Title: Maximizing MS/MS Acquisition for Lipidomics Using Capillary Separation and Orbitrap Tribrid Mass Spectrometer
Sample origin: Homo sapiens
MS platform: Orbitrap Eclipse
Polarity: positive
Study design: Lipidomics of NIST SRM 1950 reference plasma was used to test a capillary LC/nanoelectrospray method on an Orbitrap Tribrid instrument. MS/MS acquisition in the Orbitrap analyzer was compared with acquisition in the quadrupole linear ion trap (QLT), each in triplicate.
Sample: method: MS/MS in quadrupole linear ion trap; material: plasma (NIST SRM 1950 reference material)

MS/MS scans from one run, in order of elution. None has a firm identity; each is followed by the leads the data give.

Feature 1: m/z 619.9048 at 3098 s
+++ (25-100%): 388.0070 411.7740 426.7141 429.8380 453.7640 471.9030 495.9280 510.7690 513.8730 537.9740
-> Likely inorganic or metal-containing ion.

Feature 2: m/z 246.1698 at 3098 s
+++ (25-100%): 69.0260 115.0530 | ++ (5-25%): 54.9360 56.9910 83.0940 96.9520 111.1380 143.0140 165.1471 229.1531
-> Best ion formula, uncertain: C12H24NO4+.
Peak assignments: 115.0530: C9H7+ (loss of C3H17NO4)

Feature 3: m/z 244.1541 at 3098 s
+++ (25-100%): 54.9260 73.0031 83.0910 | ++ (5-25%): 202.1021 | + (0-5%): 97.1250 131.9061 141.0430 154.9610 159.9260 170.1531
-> Ion formula C12H22NO4+; adduct and structure open. A better scan would help confirm this. Some main peaks are unassigned, so the spectrum may be mixed.

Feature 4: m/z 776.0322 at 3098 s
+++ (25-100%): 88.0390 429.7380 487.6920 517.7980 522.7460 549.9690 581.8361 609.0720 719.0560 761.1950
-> Unknown.

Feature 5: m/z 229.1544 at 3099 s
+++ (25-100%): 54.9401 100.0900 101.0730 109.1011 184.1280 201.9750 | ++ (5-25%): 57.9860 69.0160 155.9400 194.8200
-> Best ion formula, uncertain: C11H21N2O3+. A better scan would help confirm this. Some main peaks are unassigned, so the spectrum may be mixed.

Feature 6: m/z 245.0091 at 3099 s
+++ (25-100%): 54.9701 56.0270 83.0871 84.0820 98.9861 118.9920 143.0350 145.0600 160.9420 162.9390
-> Unknown.

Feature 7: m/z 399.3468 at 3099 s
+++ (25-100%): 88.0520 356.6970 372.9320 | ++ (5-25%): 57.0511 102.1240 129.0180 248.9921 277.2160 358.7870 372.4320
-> Best ion formula, uncertain: C24H47O4+. Some main peaks are unassigned, so the spectrum may be mixed.

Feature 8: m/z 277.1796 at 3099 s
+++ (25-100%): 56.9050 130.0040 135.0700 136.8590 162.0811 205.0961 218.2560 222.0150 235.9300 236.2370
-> Best ion formula, uncertain: C17H25O3+. Another ion of the same compound would help confirm this. Some main peaks are unassigned, so the spectrum may be mixed.

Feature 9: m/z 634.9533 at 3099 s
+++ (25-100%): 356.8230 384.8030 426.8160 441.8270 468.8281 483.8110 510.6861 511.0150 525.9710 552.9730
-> Likely inorganic or metal-containing ion.

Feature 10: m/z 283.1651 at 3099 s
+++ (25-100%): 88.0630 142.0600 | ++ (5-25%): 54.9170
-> Best ion formula, uncertain: C14H23N2O4+. A better scan would help confirm this. Some main peaks are unassigned, so the spectrum may be mixed.

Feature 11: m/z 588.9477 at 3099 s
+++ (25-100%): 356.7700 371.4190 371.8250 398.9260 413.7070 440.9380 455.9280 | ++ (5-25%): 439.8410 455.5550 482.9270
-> Likely inorganic or metal-containing ion.

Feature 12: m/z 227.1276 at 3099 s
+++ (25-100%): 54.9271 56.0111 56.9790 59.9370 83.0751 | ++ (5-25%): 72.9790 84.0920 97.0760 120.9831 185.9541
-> Ion formula C12H19O4+; adduct and structure open. A better scan would help confirm this. Some main peaks are unassigned, so the spectrum may be mixed.

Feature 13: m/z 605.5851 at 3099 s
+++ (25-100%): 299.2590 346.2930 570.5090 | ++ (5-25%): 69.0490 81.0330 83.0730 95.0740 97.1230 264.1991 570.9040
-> Not annotated.

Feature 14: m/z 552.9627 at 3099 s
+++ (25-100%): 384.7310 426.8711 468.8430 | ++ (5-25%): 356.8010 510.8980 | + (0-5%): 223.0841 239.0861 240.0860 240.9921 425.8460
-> Likely inorganic or metal-containing ion.

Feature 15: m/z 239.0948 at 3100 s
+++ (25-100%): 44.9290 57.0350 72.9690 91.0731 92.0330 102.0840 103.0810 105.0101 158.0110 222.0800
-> Unknown.

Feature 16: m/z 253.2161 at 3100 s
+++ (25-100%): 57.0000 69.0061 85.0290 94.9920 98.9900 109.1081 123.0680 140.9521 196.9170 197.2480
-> Best ion formula, uncertain: C16H29O2+. Some main peaks are unassigned, so the spectrum may be mixed.

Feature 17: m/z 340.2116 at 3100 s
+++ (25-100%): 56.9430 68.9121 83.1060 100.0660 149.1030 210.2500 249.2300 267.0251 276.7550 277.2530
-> Unknown.

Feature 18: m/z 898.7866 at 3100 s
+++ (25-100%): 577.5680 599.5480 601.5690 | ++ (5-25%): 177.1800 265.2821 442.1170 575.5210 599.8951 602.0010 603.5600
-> Best ion formula, uncertain: C57H104NO6+.

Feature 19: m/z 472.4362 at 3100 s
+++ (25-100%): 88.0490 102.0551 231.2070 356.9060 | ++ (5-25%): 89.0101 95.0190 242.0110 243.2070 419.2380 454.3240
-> Best ion formula, uncertain: C28H58NO4+.

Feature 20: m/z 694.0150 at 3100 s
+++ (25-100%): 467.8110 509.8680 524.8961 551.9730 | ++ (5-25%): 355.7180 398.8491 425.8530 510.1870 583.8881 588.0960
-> Likely inorganic or metal-containing ion.

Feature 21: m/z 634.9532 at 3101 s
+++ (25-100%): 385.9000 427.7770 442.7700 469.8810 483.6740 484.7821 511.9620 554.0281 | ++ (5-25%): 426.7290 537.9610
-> Likely inorganic or metal-containing ion.

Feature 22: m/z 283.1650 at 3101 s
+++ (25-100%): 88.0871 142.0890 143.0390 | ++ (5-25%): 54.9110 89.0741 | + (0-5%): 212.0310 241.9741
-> Best ion formula, uncertain: C14H23N2O4+. A better scan would help confirm this. Some main peaks are unassigned, so the spectrum may be mixed.

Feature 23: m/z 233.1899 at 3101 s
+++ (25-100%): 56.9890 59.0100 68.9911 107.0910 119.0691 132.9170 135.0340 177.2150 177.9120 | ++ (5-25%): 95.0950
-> No annotation.

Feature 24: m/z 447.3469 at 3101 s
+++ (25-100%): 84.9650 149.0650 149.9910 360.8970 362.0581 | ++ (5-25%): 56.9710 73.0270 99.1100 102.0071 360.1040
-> Best ion formula, uncertain: C28H47O4+. Some main peaks are unassigned, so the spectrum may be mixed.

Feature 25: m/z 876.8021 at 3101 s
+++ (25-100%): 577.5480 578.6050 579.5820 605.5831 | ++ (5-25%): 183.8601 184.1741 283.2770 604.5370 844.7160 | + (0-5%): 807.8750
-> Best ion formula, uncertain: C55H106NO6+.

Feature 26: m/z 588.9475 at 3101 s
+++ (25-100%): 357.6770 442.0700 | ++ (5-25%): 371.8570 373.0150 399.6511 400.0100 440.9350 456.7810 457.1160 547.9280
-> Likely inorganic or metal-containing ion.

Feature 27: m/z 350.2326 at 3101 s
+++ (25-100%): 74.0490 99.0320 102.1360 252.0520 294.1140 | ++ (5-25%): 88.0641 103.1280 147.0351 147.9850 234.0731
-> Best ion formula, uncertain: C20H32NO4+. Some main peaks are unassigned, so the spectrum may be mixed.

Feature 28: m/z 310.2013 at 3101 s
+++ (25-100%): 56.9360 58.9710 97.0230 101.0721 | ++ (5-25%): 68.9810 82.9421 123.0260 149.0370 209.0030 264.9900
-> Best ion formula, uncertain: C17H28NO4+. Some main peaks are unassigned, so the spectrum may be mixed.

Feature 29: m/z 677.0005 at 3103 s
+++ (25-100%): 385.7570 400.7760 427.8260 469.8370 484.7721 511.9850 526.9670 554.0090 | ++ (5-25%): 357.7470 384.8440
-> Likely inorganic or metal-containing ion.

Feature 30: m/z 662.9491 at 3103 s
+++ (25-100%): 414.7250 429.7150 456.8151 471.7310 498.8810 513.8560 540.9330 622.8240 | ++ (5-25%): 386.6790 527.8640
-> Likely inorganic or metal-containing ion.

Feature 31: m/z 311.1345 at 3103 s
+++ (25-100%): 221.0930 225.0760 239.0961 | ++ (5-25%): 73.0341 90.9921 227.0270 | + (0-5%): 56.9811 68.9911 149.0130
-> Likely siloxane background ion. A better scan would help confirm this.

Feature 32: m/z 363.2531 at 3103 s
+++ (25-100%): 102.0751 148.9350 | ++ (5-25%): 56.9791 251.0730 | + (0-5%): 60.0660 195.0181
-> Ion formula C22H35O4+; adduct and structure open. A better scan would help confirm this. Some main peaks are unassigned, so the spectrum may be mixed.

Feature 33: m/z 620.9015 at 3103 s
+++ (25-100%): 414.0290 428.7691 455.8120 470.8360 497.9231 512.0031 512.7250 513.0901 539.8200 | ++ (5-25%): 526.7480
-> Likely inorganic or metal-containing ion.

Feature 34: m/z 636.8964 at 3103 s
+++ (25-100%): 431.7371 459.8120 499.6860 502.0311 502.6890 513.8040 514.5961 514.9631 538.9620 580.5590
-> Likely inorganic or metal-containing ion.
